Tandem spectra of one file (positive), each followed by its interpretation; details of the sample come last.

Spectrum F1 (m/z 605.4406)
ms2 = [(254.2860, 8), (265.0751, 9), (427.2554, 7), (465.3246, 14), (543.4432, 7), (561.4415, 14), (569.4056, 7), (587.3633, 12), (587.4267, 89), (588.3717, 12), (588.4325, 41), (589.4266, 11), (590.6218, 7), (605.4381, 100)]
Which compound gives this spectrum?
Composition C36H61O7+; not identified further. Observed at 425 s.

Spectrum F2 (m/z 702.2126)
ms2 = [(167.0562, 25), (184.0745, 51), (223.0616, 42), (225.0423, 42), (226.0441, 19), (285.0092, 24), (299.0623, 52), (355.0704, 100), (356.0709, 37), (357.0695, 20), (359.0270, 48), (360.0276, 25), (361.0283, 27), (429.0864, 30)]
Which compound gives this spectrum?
Likely siloxane background ion. Observed at 422 s.

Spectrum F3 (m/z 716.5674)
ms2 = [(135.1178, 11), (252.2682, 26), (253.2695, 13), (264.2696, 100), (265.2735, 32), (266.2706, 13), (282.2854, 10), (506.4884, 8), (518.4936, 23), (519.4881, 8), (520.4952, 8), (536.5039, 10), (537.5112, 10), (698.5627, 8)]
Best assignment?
A weak lead: HexCer 34:1;O3, C40H77NO9, [M+H]+. Observed at 442 s.
Annotated peaks: m/z 135.1178 C10H15+ | m/z 252.2682 C17H34N+ | m/z 264.2696 C18H34N+ | m/z 518.4936 C34H64NO2+ | m/z 536.5039 C34H66NO3+

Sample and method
Species: Mus musculus
MS platform: impact
Run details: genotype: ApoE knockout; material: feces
Dataset: ApoE-Knockout Mice Hypoxia Antibiotics
Tags: Fecal, Mouse, Hypoxia
